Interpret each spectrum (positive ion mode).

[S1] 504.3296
SMALL [<15%]	208.133 [C12H18NO2+] 445.311 305.170 501.355 255.143 463.346 502.308
MEDIUM [15-50%]	190.121 236.129 [C13H18NO3+] 444.308 [C25H43NNaO4+ (loss of C2H4O2)] 254.138 [C13H20NO4+] 332.182 [C17H27NNaO4+ (loss of C10H20O2)] 392.205 [C19H31NNaO6+ (loss of C8H16)]
LARGE [>50%]	504.331 [C27H47NNaO6+ (precursor)]
Tentative composition C27H47NNaO6+. Confidence 0.61. Observed at 7.6 min.

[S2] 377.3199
SMALL [<15%]	149.133 [C11H17+] 158.105 171.118 142.078 197.134 160.121 251.184 185.134 253.194 [C19H25+ (loss of C9H16)] 252.186 211.147 [C16H19+ (loss of C12H22)]
LARGE [>50%]	157.102 [C12H13+] 377.319 [C28H41+ (precursor)] 159.118 [C12H15+]
Tentative composition C28H41+. Confidence 0.75. Observed at 7.2 min.

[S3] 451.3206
MEDIUM [15-50%]	123.116 [C9H15+] 435.329 149.131 215.107 [C14H15O2+] 175.077 203.107 [C13H15O2+] 187.113
LARGE [>50%]	451.323 [C30H43O3+ (precursor)] 149.060 [C9H9O2+] 189.091 [C12H13O2+] 173.097 205.087 219.210 [C16H27+] 109.101 [C8H13+]
Tentative composition C30H43O3+. Confidence 0.74. Observed at 7.8 min.

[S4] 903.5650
SMALL [<15%]	504.245 521.253 885.574 581.277 [C34H37N4O5+]
MEDIUM [15-50%]	626.263 538.254 [C29H36N3O7+] 537.250 [C32H33N4O4+] 565.244 [C33H33N4O5+] 607.255 [C35H35N4O6+] 566.243 [C34H34N2O6+•] 539.254 [C33H35N2O5+] 503.242
LARGE [>50%]	625.263 [C35H37N4O7+] 903.564 [C55H75N4O7+ (precursor)]
Ion C55H75N4O7+, likely [M+H]+ of C55H74N4O7; structure open. A better scan would help confirm this. Confidence 0.73. Observed at 7.6 min.
Structure candidates for C55H74N4O7 [M+H]+, most likely first: C=Cc1c(C)c2cc3nc(c4c5nc(cc6[nH]c(cc1[nH]2)c(C)c6CC)C(C)=C5C(=O)OC4(O)C(=O)OC)C(CCC(=O)OCC=C(C)CCCC(C)CCCC(C)CCCC(C)C)C3C (38%); not listed (62%)

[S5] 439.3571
SMALL [<15%]	189.161 159.083 175.113 109.102 [C8H13+] 203.178 [C15H23+] 220.140 203.144
MEDIUM [15-50%]	189.127 [C13H17O+] 201.127 [C14H17O+] 219.172 423.324 [C29H43O2+ (loss of CH4)] 177.164 [C13H21+]
LARGE [>50%]	219.138 [C14H19O2+] 135.080 [C9H11O+]
Ion C30H47O2+, likely [M+H]+ of C30H46O2; structure open. Confidence 0.87. Observed at 7.8 min.

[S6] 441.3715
LARGE [>50%]	405.348 109.101 [C8H13+] 135.117 [C10H15+] 123.116 189.164 [C14H21+] 423.362 [C30H47O+ (loss of H2O)] 205.197 133.100 [C10H13+] 175.146 187.147 121.101 [C9H13+] 149.133 [C11H17+] 107.085 [C8H11+] 177.165
The ion is C30H49O2+. Confidence 0.99. Observed at 7.6 min.

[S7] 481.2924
SMALL [<15%]	356.211 123.117 [C9H15+] 299.062 161.136 192.066 396.244 185.133 [C14H17+] 111.122 175.149 119.087 149.131 [C11H17+] 109.101 [C8H13+]
MEDIUM [15-50%]	355.224 [C21H32NaO3+ (loss of C7H10O2)]
LARGE [>50%]	481.292 [C28H42NaO5+ (precursor)]
Ion C28H42NaO5+, likely [M+Na]+ of C28H42O5; structure open. A better scan would help confirm this. Confidence 0.78. Observed at 7.3 min.
Structure candidates for C28H42O5 [M+Na]+, most likely first: Chaxine B, CC(C)C(C)C=CC(C)C1CCC2C(=CC(=O)OC3(C)CCC(O)CC3=O)C(=O)CCC21C (30%); CC(C)C(C)C=CC(C)C1CCC2C(=CC(=O)OC3CCC(C)(O)C(=O)C3)C(=O)CCC21C (3%); not listed (67%)

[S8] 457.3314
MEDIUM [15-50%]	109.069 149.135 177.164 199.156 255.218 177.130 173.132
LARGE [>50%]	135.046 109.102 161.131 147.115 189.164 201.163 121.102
Tentative composition C29H45O4+. Observed at 7.1 min.

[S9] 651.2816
SMALL [<15%]	594.277 533.258 [C35H35NO4+•] 592.262 635.295 649.461 492.248 [C28H34N3O5+ (loss of C9H5NO2)] 95.087 201.157 473.233 461.232 575.260
MEDIUM [15-50%]	593.278 [C35H37N4O5+ (loss of C2H2O2)] 591.258 [C35H35N4O5+ (loss of C2H4O2)]
LARGE [>50%]	651.280 [C37H39N4O7+ (precursor)]
Tentative composition C37H39N4O7+. A better scan would help confirm this. Confidence 0.76. Observed at 7.6 min.

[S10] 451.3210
MEDIUM [15-50%]	109.100 137.132 [C10H17+] 135.081 [C9H11O+] 161.097 [C11H13O+] 149.133 [C11H17+] 173.095 [C12H13O+]
LARGE [>50%]	189.091 [C12H13O2+] 451.318 [C30H43O3+ (precursor)] 149.059 [C9H9O2+] 123.117 [C9H15+] 163.148 [C12H19+] 219.210 [C16H27+] 149.096 [C10H13O+] 205.085 [C12H13O3+]
Tentative composition C30H43O3+. Confidence 0.74. Observed at 7.7 min.

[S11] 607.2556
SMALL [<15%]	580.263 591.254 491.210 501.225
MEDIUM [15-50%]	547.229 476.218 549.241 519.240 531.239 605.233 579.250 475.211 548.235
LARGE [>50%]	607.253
Tentative composition C35H35N4O6+. A better scan would help confirm this. Observed at 7.0 min.

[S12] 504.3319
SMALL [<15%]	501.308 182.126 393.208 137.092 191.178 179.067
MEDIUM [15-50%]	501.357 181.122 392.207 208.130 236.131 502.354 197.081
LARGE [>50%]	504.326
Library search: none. Formula: undetermined. Observed at 7.5 min.

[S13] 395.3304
MEDIUM [15-50%]	157.101 [C12H13+] 209.134 185.133 [C14H17+] 169.100 [C13H13+] 253.194 [C19H25+ (loss of C9H18O)] 171.118 143.086 [C11H11+]
LARGE [>50%]	211.147 251.177 225.164 [C17H21+ (loss of C11H22O)] 197.132 [C15H17+ (loss of C13H26O)] 199.149 [C15H19+ (loss of C13H24O)] 183.116 [C14H15+] 213.163 [C16H21+ (loss of C12H22O)]
The ion is C28H43O+. Likely class: Steroids and steroid derivatives. Confidence 1.00. Observed at 7.2 min.
Structure candidates, most likely first: Cerevisterol, CC(C)C(C)C=CC(C)C1CCC2C3=CC(O)C4(O)CC(O)CCC4(C)C3CCC21C as [M+H-2H2O]+ (16%); ergosta-5,7,22,24(28)-tetraen-3beta-ol, C=C(C=CC(C)C1CCC2C3=CC=C4CC(O)CCC4(C)C3CCC21C)C(C)C as [M+H]+ (14%); 2beta,3beta,12alpha-trihydroxyergosta-7,22-diene, CC(C)C(C)C=CC(C)C1CCC2C3=CCC4CC(O)C(O)CC4(C)C3CC(O)C21C as [M+H-2H2O]+ (6%); not listed (64%)

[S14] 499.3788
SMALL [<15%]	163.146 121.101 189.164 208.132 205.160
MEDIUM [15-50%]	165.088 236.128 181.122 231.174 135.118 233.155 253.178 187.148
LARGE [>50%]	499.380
Tentative composition C32H51O4+. Observed at 7.5 min.

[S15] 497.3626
SMALL [<15%]	495.338 217.195 [C16H25+] 173.095 [C12H13O+] 175.106 201.162 191.137 218.125 133.100 [C10H13+] 437.339 [C30H45O2+ (loss of C2H4O2)] 369.285
MEDIUM [15-50%]	199.112 [C14H15O+] 420.332
LARGE [>50%]	419.330 [C30H43O+ (loss of C2H6O3)] 217.119
The ion is C32H49O4+. A better scan would help confirm this. Confidence 0.95. Observed at 7.8 min.

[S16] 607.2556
SMALL [<15%]	575.233 579.262 [C34H35N4O5+ (loss of CO)] 323.141 549.238 435.180 223.095 580.259 403.187 [C21H27N2O6+] 576.229 561.249 [C34H33N4O4+ (loss of CH2O2)] 522.227 [C33H32NO5+ (loss of C2H3N3O)]
MEDIUM [15-50%]	548.236
LARGE [>50%]	607.257 [C35H35N4O6+ (precursor)] 547.233 [C33H31N4O4+ (loss of C2H4O2)]
Tentative composition C35H35N4O6+. A better scan would help confirm this. Confidence 0.71. Observed at 7.9 min.

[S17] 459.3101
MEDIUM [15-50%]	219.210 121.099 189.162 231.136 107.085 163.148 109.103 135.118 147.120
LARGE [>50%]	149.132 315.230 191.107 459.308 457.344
Ion C28H43O5+, likely [M+H]+ of C28H42O5; structure open. Observed at 7.3 min.

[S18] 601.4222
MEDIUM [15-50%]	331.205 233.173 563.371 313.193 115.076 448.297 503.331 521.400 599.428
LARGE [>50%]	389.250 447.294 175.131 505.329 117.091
Tentative composition C40H57O4+. A better scan would help confirm this. Observed at 7.6 min.

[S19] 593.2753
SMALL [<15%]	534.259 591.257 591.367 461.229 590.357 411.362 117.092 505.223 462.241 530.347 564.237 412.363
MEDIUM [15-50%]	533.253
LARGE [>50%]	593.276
Tentative composition C35H37N4O5+. A better scan would help confirm this. Observed at 7.6 min.

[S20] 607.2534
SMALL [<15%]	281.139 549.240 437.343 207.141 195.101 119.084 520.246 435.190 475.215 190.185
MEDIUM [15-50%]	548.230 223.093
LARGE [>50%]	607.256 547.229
Tentative composition C35H35N4O6+. A better scan would help confirm this. Observed at 7.9 min.

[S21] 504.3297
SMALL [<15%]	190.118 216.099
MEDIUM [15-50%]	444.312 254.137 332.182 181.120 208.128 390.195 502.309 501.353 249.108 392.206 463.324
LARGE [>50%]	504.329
Tentative composition C27H47NNaO6+. A better scan would help confirm this. Observed at 7.5 min.

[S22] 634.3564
MEDIUM [15-50%]	278.173 [C14H25NNaO3+] 514.312 [C28H45NNaO6+ (loss of C4H8O4)] 320.187 [C18H26NO4+] 402.185 202.157 [C12H21NNa+] 215.139 261.169 214.161 575.331 233.156 203.177
LARGE [>50%]	634.353 [C32H53NNaO10+ (precursor)] 260.165 [C16H22NO2+] 574.330
Tentative composition C32H53NNaO10+. Confidence 0.56. Observed at 7.0 min.

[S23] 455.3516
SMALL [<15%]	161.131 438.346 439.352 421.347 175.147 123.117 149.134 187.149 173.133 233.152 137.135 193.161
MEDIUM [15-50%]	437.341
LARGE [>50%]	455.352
Ion C30H47O3+, likely [M+H]+ of C30H46O3; structure open. Observed at 7.4 min.

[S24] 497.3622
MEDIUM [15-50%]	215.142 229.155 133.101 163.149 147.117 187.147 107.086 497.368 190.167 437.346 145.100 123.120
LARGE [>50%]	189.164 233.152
The ion is C32H49O4+. Observed at 7.8 min.

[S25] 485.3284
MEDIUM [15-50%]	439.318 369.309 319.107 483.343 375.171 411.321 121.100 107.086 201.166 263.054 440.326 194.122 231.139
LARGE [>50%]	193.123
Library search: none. Formula: undetermined. Low-mass fragments fit 121.100 C9H13+, 107.086 C8H11+. Observed at 6.9 min.

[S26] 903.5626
SMALL [<15%]	566.248 886.551 581.273 [C34H37N4O5+] 608.248 503.241 521.248
MEDIUM [15-50%]	538.254 [C29H36N3O7+] 565.243 [C33H33N4O5+] 626.270 [C35H38N4O7+•] 537.246 [C29H35N3O7+•] 607.253 [C35H35N4O6+] 885.554 [C55H73N4O6+ (loss of H2O)]
LARGE [>50%]	625.263 [C35H37N4O7+] 903.563 [C55H75N4O7+ (precursor)]
Tentative composition C55H75N4O7+. A better scan would help confirm this. Confidence 0.79. Observed at 7.9 min.
Structure candidates for C55H74N4O7 [M+H]+, most likely first: C=Cc1c(C)c2cc3nc(c4c5nc(cc6[nH]c(cc1[nH]2)c(C)c6CC)C(C)=C5C(=O)OC4(O)C(=O)OC)C(CCC(=O)OCC=C(C)CCCC(C)CCCC(C)CCCC(C)C)C3C (10%); C=Cc1c(C)c2cc3nc(c4c5nc(cc6[nH]c(cc1[nH]2)c(C)c6CC)C(C)=C5C1(O)OOC41C(=O)OC)C(CCC(=O)OCC=C(C)CCCC(C)CCCC(C)CCCC(C)C)C3C (5%); not listed (85%)

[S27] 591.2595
SMALL [<15%]	235.135 [C17H17N+•] 281.142 534.250 322.168 459.211 519.249 459.250 487.251 263.130 217.121
MEDIUM [15-50%]	532.241 533.249
LARGE [>50%]	591.260 [C35H35N4O5+ (precursor)] 531.238 [C33H31N4O3+ (loss of C2H4O2)]
Tentative composition C35H35N4O5+. A better scan would help confirm this. Confidence 0.76. Observed at 7.8 min.

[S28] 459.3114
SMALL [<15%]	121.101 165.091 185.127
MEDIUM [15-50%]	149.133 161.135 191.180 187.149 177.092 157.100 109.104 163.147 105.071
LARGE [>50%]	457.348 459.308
The ion is C28H43O5+. A better scan would help confirm this. Observed at 7.3 min.

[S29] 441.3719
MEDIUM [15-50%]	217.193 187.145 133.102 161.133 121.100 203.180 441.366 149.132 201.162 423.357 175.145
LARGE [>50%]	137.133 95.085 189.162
The ion is C30H49O2+. A better scan would help confirm this. Observed at 7.5 min.

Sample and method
Organism or sample type: Atta texana
Mass spectrometer: maXis
Sample metadata: material: fungus garden; setting: fungus garden layer C; extract: dichloromethane-methanol (2:1); method: C18 reversed phase LC, maXis Q-TOF, ESI positive
Dataset: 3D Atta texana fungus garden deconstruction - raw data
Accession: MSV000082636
